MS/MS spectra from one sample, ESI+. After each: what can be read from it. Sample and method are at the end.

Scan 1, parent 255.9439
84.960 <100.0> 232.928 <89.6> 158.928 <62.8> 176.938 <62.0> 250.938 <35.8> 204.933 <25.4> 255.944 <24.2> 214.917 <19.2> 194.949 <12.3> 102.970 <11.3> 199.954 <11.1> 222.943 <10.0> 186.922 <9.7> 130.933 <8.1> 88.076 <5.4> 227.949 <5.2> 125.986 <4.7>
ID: Reads as inorganic or metal-containing ion. Retention time: 336 s.

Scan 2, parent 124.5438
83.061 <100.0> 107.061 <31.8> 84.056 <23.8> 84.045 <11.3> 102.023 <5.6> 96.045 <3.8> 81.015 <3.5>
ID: No formula scored well. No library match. Retention time: 335 s.

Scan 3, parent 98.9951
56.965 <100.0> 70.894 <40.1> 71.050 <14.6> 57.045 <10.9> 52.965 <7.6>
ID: Reads as inorganic or metal-containing ion. Retention time: 336 s.

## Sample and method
Instrument: Q Exactive Plus
Preparation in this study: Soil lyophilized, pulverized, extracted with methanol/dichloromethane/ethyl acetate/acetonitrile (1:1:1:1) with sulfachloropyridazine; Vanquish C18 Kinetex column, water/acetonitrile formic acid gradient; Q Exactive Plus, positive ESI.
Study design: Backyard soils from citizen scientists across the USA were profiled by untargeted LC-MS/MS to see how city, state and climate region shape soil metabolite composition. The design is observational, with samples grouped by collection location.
This injection: extract: methanol/dichloromethane/ethyl acetate/acetonitrile 1:1:1:1; material: backyard soil; state: OK; setting: city: Newalla; method: C18 reverse phase, positive mode, Q Exactive Plus
Title: Universtiy of Oklahoma USA soils 2019
